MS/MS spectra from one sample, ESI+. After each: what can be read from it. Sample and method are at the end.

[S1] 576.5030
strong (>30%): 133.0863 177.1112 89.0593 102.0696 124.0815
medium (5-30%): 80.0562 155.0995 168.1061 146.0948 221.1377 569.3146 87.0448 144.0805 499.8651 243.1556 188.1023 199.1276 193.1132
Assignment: Low-mass fragments fit 133.0863 C6H13O3+, 87.0448 C4H7O2+. Formula: undetermined. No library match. Elutes at 4.3 min.

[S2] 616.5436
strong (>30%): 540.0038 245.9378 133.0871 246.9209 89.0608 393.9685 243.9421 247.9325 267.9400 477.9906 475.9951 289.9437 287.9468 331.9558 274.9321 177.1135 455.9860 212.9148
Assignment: Reads as inorganic or metal-containing ion. Confidence 0.65. Elutes at 4.3 min.

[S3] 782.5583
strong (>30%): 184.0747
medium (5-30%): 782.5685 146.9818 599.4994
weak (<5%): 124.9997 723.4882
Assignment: Tentatively the lipid PC 36:5 (C44H78NO8P, [M+H]+). The selected precursor is its M+2 isotope peak. Confidence 0.52. Elutes at 6.7 min.

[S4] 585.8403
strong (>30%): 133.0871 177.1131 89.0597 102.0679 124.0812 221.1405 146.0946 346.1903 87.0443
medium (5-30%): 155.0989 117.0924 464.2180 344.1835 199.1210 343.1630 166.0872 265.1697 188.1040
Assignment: Low-mass fragments fit 133.0871 C6H13O3+, 89.0597 C4H9O2+, 87.0443 C4H7O2+. Formula: undetermined. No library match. Elutes at 4.3 min.

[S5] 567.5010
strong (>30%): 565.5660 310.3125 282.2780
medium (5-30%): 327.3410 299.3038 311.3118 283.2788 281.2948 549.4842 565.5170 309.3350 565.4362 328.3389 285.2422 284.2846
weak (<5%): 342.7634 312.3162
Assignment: Ion formula probably C35H67O5+. This spectrum alone may not be enough to confirm it. Some main peaks are unassigned, so the spectrum may be mixed. Elutes at 8.9 min.

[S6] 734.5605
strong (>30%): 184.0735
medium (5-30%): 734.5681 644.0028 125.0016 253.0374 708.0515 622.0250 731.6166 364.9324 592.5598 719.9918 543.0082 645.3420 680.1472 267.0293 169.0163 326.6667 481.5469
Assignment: Formula: undetermined. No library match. Elutes at 4.8 min.

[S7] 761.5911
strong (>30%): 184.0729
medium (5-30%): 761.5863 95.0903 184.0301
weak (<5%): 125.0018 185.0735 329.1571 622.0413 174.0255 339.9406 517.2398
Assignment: Ion formula probably C42H83NO8P+. The selected precursor is its M+1 isotope peak. Confidence 0.58. Elutes at 4.8 min.

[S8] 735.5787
strong (>30%): 184.0735 [C5H15NO4P+]
medium (5-30%): 735.5687 185.0783
Assignment: Tentatively the lipid SM 38:4;O2 (C43H81N2O6P, [M+H-H2O]+). Confidence 0.64. Elutes at 5.2 min.

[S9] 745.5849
strong (>30%): 184.0744 [C5H15NO4P+]
medium (5-30%): 745.5955 [C41H82N2O7P+ (precursor)] 605.5508 603.5309
Assignment: Ion C41H82N2O7P+, likely [M+H]+ of C41H81N2O7P; structure open. Confidence 0.77. Elutes at 6.5 min.

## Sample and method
Organism or sample type: Homo sapiens
Mass spectrometer: impact
Clinical group: healthy
Method: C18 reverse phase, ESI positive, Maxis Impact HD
Material: feces
Extract: ethanol-water (9:1)
Time: day 6
Data set: Malawi Legume Study
